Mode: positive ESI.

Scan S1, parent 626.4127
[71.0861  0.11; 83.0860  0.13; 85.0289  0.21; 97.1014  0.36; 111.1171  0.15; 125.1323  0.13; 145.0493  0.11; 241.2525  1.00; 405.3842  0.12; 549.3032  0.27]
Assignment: Ion formula probably C30H60NO12+. Eluted at 13.3 min.
Ranked candidates for C30H56O12 [M+NH4]+: CCCCCCCCCCCCCCCCCC(=O)OCC1(OC2OC(CO)C(O)C(O)C2O)OC(CO)C(O)C1O 9% | CCCCCCCCCCCCCCCCCC(=O)OCC1OC(OC2(CO)OC(CO)C(O)C2O)C(O)C(O)C1O 8% | CCCCCCCCCCCCCCCCCC(=O)OC1C(OC2(CO)OC(CO)C(O)C2O)OC(CO)C(O)C1O 8% | CCCCCCCCCCCCCCCCCC(=O)OCC1OC(OC2C(CO)OC(O)C(O)C2O)C(O)C(O)C1O 4% | CCCCCCCCCCCCCCCCCC(=O)OC1OC(CO)C(OC2OC(CO)C(O)C(O)C2O)C(O)C1O 4% | none of these 67%
Peaks: 71.0861 C5H11+ | 83.0860 C6H11+ | 85.0289 C4H5O2+ | 97.1014 C7H13+ | 111.1171 C8H15+ | 125.1323 C9H17+ | 145.0493 C6H9O4+ | 241.2525 C16H33O+

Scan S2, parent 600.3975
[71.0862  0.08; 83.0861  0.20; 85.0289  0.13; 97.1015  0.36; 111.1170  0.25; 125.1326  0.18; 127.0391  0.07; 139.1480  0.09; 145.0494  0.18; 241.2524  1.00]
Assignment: Small ions: 139.1480 C10H19+, 125.1326 C9H17+, 111.1170 C8H15+, 97.1015 C7H13+, 85.0289 C4H5O2+, 83.0861 C6H11+, 71.0862 C5H11+. Formula candidates: C28H58NO12+ (100% of fragment height). Eluted at 13.3 min.

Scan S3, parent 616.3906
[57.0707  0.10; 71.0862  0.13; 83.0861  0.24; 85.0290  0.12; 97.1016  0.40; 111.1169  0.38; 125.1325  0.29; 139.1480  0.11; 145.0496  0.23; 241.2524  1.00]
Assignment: Small ions: 139.1480 C10H19+, 125.1325 C9H17+, 111.1169 C8H15+, 97.1016 C7H13+, 85.0290 C4H5O2+, 83.0861 C6H11+, 71.0862 C5H11+, 57.0707 C4H9+. Formula candidates: C28H58NO13+ (90% of fragment height). Eluted at 13.3 min.

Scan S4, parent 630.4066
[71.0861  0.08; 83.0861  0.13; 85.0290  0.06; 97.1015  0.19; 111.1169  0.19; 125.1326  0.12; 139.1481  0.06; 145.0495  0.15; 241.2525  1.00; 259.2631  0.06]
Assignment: Ion formula probably C29H60NO13+. This ion alone may not settle the call. Eluted at 13.3 min.
Peaks: 71.0861 C5H11+ | 83.0861 C6H11+ | 85.0290 C4H5O2+ | 97.1015 C7H13+ | 111.1169 C8H15+ | 125.1326 C9H17+ | 139.1481 C10H19+ | 145.0495 C6H9O4+ | 241.2525 C16H33O+ | 259.2631 C16H35O2+

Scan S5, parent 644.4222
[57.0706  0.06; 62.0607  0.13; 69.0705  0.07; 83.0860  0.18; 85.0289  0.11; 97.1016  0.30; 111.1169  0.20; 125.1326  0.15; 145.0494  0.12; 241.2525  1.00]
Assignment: Ion formula probably C30H62NO13+. Eluted at 13.3 min.
Ranked candidates for C30H58O13 [M+NH4]+: GGL 2, CCC(C)CCCCCCCCCCCOCC(O)COC1OC(CO)C(O)C(OC2OC(CO)C(O)C(O)C2O)C1O 33% | CCCCCCCCCCCCCCOCCOCCOC1OC(CO)C(OC2OC(CO)C(O)C(O)C2O)C(O)C1O 4% | none of these 63%
Peaks: 57.0706 C4H9+ | 69.0705 C5H9+ | 83.0860 C6H11+ | 85.0289 C4H5O2+ | 97.1016 C7H13+ | 111.1169 C8H15+ | 125.1326 C9H17+ | 145.0494 C6H9O4+ | 241.2525 C16H33O+

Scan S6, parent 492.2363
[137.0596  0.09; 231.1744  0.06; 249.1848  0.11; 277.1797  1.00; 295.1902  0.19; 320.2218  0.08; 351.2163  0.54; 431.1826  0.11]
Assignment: Mass differences fit C2H8NO4P to 351.2163. Formula candidates: C22H39NO9P+ (93% of fragment height); C27H35NNaO6+ (93% of fragment height). If right, neutral C22H38NO9P, [M+H]+. If C22H39NO9P+: assigned ions: 431.1826 C20H32O8P+, 351.2163 C20H31O5+, 320.2218 C19H30NO3+, 295.1902 C17H27O4+, 277.1797 C17H25O3+, 249.1848 C16H25O2+, 231.1744 C16H23O+, 137.0596 C8H9O2+. Eluted at 13.3 min.

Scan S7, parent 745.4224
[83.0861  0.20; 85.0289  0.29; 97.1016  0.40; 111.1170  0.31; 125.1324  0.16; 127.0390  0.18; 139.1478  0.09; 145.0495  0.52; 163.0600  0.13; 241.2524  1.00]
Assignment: Small ions: 139.1478 C10H19+, 125.1324 C9H17+, 111.1170 C8H15+, 97.1016 C7H13+, 85.0289 C4H5O2+, 83.0861 C6H11+. Eluted at 13.3 min.

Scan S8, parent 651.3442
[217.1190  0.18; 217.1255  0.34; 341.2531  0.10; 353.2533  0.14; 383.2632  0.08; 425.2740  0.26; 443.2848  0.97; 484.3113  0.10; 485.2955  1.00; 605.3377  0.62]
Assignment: Mass differences fit CH2O2 to 605.3377. Formula candidates: C30H56N2O9PS+ (88% of fragment height). Eluted at 13.3 min.

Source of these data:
Organism: Euploea core
MS platform: Q Exactive
Study design: Untargeted metabolomics of a gut segment (midgut, MG1) from the butterfly Euploea core.
Dataset: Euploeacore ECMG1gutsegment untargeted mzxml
